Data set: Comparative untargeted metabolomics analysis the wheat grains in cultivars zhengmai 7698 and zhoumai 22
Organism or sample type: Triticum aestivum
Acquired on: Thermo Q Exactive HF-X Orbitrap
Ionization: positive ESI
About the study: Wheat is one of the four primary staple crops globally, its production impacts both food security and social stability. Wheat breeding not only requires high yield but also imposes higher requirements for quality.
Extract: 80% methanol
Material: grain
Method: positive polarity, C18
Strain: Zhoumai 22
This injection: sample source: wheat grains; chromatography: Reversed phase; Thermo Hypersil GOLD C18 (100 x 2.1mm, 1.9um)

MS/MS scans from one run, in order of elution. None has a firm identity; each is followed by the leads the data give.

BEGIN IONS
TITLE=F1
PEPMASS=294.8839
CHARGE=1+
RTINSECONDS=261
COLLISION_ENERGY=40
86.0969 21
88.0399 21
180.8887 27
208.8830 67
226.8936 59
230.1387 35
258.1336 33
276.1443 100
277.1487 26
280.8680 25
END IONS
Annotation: Reads as iron adduct ion (Fe2C4H7O8+). The spectrum may be mixed.

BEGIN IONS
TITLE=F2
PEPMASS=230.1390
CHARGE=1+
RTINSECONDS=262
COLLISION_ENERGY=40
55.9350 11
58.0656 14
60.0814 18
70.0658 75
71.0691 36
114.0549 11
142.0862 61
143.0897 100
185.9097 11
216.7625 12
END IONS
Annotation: Small ions: 114.0549 C5H8NO2+, 70.0658 C4H8N+, 60.0814 C3H10N+, 58.0656 C3H8N+. Formula: undetermined. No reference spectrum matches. The spectrum may be mixed.

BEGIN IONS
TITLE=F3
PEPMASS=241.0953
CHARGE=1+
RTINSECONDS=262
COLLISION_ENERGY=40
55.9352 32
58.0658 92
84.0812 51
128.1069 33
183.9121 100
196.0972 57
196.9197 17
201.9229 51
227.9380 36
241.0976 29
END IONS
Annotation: Small ions: 84.0812 C5H10N+, 58.0658 C3H8N+. Formula: undetermined. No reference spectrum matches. The spectrum may be mixed.

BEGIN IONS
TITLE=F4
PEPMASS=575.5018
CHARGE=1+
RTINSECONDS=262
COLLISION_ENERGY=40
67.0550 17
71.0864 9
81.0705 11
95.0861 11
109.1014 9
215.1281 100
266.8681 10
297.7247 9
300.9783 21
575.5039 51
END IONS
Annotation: Candidate ion formulas, none certain: C37H67O4+, score 0.52. Under C37H67O4+: fragments: 215.1281 C11H19O4+, 109.1014 C8H13+, 95.0861 C7H11+, 81.0705 C6H9+, 71.0864 C5H11+, 67.0550 C5H7+. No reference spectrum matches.

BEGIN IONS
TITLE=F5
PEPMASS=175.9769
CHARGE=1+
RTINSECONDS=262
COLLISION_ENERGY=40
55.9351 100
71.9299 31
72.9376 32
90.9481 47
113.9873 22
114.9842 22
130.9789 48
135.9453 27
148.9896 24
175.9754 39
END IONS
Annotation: Reads as inorganic or metal-containing ion.

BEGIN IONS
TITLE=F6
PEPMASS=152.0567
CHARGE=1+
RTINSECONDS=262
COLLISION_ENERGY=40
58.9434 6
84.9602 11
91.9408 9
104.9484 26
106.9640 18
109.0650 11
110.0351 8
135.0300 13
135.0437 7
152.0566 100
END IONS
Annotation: Composition C5H6N5O+; not identified further.

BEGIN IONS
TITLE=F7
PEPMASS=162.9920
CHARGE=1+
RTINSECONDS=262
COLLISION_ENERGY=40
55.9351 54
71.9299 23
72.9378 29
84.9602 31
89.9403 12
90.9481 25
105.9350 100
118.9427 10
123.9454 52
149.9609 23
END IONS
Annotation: Reads as inorganic or metal-containing ion. The spectrum may be mixed.

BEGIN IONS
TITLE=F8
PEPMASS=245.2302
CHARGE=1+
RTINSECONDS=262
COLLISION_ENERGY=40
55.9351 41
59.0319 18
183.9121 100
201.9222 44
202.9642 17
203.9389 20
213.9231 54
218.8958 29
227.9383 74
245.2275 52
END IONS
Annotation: Formula: undetermined. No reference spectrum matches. The spectrum may be mixed.

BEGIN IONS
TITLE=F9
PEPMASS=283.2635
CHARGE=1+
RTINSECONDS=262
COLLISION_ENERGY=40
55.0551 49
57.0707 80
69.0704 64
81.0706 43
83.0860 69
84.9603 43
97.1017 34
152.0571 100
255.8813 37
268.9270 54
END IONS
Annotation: Composition C18H35O2+; not identified further. The spectrum may be mixed.
Peaks: 97.1017 C7H13+; 83.0860 C6H11+; 81.0706 C6H9+; 69.0704 C5H9+; 57.0707 C4H9+; 55.0551 C4H7+

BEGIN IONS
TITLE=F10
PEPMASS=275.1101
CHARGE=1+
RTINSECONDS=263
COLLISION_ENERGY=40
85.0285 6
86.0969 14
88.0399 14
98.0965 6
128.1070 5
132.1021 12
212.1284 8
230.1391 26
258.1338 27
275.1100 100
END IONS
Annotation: Small ions: 132.1021 C6H14NO2+, 128.1070 C7H14NO+, 98.0965 C6H12N+, 88.0399 C3H6NO2+, 86.0969 C5H12N+, 85.0285 C4H5O2+. Formula: undetermined. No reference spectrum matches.

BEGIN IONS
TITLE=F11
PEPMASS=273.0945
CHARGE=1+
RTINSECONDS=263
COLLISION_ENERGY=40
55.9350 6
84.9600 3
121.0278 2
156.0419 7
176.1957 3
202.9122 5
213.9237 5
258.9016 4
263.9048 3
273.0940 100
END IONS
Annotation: Reads as inorganic or metal-containing ion.

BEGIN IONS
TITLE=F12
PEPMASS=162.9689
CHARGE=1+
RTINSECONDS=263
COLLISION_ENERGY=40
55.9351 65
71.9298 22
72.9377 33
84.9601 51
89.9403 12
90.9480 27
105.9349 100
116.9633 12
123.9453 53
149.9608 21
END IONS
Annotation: Reads as inorganic or metal-containing ion. The spectrum may be mixed.

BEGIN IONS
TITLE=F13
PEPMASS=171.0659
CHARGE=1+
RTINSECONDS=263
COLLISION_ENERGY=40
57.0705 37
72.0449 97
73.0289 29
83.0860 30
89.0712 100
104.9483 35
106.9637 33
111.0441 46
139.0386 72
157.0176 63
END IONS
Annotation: Precursor loses C2H4O2 to 111.0441. Small ions: 111.0441 C6H7O2+, 89.0712 C3H9N2O+, 83.0860 C6H11+, 73.0289 C3H5O2+, 57.0705 C4H9+. Formula: undetermined. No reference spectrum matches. The spectrum may be mixed.

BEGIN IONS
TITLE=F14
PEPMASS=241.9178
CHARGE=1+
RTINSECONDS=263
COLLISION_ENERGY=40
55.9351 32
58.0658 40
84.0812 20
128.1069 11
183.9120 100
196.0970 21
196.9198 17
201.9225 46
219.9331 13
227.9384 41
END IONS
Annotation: Reads as iron adduct ion (FeC3H6O7S+). The spectrum may be mixed.

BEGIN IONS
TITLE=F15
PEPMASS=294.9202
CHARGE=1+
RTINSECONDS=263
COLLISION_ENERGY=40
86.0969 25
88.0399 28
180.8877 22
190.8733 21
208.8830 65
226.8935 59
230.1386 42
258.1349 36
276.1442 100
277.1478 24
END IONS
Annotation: Reads as inorganic or metal-containing ion. A better scan would help confirm this. The spectrum may be mixed.

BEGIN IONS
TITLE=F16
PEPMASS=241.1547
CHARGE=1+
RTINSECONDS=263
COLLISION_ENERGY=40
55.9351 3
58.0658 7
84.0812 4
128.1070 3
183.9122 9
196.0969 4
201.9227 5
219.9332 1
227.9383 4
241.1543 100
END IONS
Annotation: Tentative composition C12H21N2O3+.

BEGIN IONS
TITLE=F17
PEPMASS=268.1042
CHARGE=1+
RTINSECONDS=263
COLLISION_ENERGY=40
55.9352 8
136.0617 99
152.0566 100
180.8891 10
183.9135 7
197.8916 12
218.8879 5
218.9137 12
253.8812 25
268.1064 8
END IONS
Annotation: Tentatively Adenosine, Nc1ncnc2c1ncn2C1OC(CO)C(O)C1O or a related isomer (C10H13N5O4, [M+H]+). Likely class: Purine nucleosides.
Possible structures for C10H13N5O4 [M+H]+ (probability): 35% Adenosine, Nc1ncnc2c1ncn2C1OC(CO)C(O)C1O; 3% 2-(6-aminopurin-9-yl)oxane-3,4,5-triol, Nc1ncnc2c1ncn2C1OCC(O)C(O)C1O; 62% not listed
Peaks: 268.1064 C10H14N5O4+ precursor; 152.0566 C5H6N5O+; 136.0617 C5H6N5+

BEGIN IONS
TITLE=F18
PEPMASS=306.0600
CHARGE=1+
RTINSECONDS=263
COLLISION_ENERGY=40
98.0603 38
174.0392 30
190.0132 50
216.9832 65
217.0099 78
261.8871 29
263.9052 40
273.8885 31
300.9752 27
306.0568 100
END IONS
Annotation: Composition C10H13KN5O4+; not identified further. Another ion of the same compound would help confirm this. The spectrum may be mixed.

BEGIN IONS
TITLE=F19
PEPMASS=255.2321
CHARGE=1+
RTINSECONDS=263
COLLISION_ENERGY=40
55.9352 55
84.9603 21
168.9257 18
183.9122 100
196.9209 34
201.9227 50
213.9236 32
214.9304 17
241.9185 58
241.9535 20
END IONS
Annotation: Tentative composition C16H31O2+. This spectrum alone may not be enough to confirm it. Much of the strong signal is not assigned to this ion. The spectrum may be mixed.

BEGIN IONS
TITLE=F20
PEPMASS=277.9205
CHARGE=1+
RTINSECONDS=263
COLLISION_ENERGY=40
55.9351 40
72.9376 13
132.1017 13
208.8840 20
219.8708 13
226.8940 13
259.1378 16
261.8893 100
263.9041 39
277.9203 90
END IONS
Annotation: Reads as inorganic or metal-containing ion. The spectrum may be mixed.

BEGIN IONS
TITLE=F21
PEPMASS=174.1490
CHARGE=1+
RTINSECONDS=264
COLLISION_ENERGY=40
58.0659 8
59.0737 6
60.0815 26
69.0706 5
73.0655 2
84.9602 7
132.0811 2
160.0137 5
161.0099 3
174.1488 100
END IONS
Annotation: Likely formula C9H19NO2 ([M+H]+, ion C9H20NO2+).
Peaks: 174.1488 C9H20NO2+ precursor; 73.0655 C4H9O+; 69.0706 C5H9+; 60.0815 C3H10N+; 58.0659 C3H8N+

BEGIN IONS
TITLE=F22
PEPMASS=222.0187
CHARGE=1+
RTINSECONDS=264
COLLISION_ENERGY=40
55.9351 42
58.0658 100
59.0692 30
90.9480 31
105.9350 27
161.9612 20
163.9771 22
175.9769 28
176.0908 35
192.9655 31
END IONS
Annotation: Reads as inorganic or metal-containing ion. The spectrum may be mixed.

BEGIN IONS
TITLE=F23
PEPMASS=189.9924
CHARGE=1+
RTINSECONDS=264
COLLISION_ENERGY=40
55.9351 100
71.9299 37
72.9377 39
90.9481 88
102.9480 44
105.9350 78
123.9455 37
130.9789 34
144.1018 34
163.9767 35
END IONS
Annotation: Reads as inorganic or metal-containing ion.

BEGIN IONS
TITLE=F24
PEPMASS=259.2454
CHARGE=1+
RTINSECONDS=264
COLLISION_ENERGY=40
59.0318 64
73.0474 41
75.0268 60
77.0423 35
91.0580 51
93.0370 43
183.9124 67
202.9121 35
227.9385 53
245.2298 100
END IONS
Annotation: Formula: undetermined. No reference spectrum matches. The spectrum may be mixed.

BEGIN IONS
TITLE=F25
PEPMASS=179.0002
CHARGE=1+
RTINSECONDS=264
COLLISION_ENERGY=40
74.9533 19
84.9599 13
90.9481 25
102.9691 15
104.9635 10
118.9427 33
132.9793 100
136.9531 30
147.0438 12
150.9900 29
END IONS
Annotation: Reads as inorganic or metal-containing ion. The spectrum may be mixed.

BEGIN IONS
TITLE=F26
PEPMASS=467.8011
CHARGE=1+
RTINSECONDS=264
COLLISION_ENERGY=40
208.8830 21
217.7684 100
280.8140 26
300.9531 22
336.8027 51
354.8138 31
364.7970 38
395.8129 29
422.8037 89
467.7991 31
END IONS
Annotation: Reads as inorganic or metal-containing ion.

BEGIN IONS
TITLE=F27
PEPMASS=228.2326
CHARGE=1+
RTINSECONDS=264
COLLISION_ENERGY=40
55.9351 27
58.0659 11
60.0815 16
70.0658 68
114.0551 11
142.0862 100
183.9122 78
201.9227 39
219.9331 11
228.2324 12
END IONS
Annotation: Small ions: 70.0658 C4H8N+, 60.0815 C3H10N+, 58.0659 C3H8N+. Formula: undetermined. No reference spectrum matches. The spectrum may be mixed.

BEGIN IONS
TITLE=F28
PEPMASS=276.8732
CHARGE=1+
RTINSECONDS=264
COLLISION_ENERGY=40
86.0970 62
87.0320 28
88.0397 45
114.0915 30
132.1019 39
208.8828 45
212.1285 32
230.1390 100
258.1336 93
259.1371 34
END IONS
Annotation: Reads as inorganic or metal-containing ion. A better scan would help confirm this. The spectrum may be mixed.

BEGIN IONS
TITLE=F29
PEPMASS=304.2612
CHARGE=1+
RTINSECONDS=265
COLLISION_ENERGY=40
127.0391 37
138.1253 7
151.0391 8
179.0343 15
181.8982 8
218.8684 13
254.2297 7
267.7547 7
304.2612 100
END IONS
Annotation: Composition C18H35NNaO+; not identified further. Another ion of the same compound would help confirm this.

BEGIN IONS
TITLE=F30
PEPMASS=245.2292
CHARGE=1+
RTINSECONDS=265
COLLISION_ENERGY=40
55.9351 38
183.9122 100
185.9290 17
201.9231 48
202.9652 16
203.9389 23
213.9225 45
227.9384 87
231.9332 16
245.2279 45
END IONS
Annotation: Formula: undetermined. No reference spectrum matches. The spectrum may be mixed.

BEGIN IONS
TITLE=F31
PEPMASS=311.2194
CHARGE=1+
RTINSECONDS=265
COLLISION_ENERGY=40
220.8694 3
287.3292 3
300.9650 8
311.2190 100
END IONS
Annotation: Tentative composition C16H32NaO4+. Another ion of the same compound would help confirm this.

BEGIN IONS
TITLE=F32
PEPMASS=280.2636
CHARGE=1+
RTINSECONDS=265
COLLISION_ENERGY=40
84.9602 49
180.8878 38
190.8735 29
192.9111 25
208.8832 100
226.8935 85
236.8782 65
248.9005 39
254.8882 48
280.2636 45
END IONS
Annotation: Formula: undetermined. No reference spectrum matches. The spectrum may be mixed.

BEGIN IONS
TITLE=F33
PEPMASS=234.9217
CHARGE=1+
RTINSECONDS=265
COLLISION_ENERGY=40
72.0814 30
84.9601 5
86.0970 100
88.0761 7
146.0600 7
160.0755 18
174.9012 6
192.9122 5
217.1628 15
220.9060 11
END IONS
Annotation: Formula: undetermined. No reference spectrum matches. The spectrum may be mixed.

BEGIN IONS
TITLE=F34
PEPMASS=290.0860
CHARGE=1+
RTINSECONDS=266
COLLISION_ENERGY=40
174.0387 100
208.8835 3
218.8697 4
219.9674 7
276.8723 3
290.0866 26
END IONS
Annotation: Tentatively Adenosine, Nc1ncnc2c1ncn2C1OC(CO)C(O)C1O or a related isomer (C10H13N5O4, [M+Na]+). Another ion of the same compound would help confirm this.
Peaks: 290.0866 C10H13N5NaO4+ precursor; 174.0387 C5H5N5NaO+
